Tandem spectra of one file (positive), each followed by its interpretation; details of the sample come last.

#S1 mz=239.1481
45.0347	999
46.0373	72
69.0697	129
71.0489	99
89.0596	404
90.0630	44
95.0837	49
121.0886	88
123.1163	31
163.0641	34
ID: Ion formula probably C10H23O6+. The call may need more than this one scan.

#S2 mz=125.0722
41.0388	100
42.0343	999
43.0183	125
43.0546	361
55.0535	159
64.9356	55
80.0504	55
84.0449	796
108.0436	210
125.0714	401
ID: Low-mass fragments fit 84.0449 C4H6NO+, 80.0504 C5H6N+, 43.0546 C3H7+, 43.0183 C2H3O+, 42.0343 C2H4N+, 41.0388 C3H5+. No confident formula. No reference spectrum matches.

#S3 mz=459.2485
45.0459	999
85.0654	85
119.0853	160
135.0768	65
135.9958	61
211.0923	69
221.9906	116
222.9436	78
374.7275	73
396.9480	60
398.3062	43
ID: Low-mass fragments fit 119.0853 C9H11+, 85.0654 C5H9O+. No confident formula. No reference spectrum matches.

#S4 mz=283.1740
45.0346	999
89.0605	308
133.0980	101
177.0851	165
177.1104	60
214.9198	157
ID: Ion formula probably C12H27O7+. The call may need more than this one scan.

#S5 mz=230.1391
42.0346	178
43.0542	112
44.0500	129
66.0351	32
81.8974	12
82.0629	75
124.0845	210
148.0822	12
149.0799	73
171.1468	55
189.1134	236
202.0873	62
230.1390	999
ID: The ion is C12H16N5+. Class: Diazines. A better scan would help confirm this. Confidence 0.92.
Peak assignments: 42.0346 = C2H4N+; 43.0542 = C3H7+; 44.0500 = C2H6N+; 189.1134 = C10H13N4+ (C2H3N lost); 230.1390 = C12H16N5+ (precursor)

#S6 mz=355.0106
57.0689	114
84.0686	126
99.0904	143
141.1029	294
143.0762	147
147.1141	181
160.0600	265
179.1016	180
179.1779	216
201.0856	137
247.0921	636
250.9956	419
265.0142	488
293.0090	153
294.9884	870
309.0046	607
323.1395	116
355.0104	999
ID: Losses from the precursor: CH2O2 to 309.0046, C2H4O2 to 294.9884. Low-mass fragments fit 141.1029 C7H13N2O+, 99.0904 C5H11N2+, 57.0689 C4H9+. No confident formula. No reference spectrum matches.

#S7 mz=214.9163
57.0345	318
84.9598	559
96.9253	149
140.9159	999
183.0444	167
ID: Losses from the precursor: C2H2O3 to 140.9159. No confident formula. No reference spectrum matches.

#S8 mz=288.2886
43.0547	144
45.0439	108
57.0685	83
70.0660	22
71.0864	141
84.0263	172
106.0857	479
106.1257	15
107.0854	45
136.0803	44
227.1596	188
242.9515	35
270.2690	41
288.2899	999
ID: The ion is C17H38NO2+. Confidence 0.95.
Structure candidates for C17H34O2 [M+NH4]+, most likely first: Methyl hexadecanoate, CCCCCCCCCCCCCCCC(=O)OC (0.30); FA 17:0, CCCCCCCCCCCCCCCCC(=O)O (0.15); methyl 9,13-dimethyltetradecanoate, COC(=O)CCCCCCCC(C)CCCC(C)C (0.03); none of these (0.52)
Peak assignments: 43.0547 = C3H7+; 70.0660 = C4H8N+; 71.0864 = C5H11+; 106.0857 = C4H12NO2+; 107.0854 = C8H11+; 288.2899 = C17H38NO2+ (precursor)

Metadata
Organism or sample type: Homo sapiens
Instrument: 6545 Q-TOF LC/MS
Study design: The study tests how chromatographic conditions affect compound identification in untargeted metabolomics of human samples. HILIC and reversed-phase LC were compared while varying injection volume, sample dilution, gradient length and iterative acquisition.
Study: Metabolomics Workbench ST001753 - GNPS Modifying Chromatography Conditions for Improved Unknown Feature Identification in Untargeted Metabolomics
Keywords: GNPS
